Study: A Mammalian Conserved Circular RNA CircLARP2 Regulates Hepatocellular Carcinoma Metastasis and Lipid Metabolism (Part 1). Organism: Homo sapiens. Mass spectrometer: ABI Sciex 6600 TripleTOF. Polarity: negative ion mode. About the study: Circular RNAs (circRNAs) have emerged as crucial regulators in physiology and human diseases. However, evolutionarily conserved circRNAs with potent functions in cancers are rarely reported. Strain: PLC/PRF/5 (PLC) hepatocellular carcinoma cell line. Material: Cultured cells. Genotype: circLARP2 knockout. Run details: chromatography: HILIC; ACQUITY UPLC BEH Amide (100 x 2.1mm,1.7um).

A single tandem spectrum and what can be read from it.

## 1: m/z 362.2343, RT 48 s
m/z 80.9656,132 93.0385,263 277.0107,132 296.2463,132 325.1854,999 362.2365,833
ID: Tentative composition C18H36NO4S-. This scan alone may not settle the call.
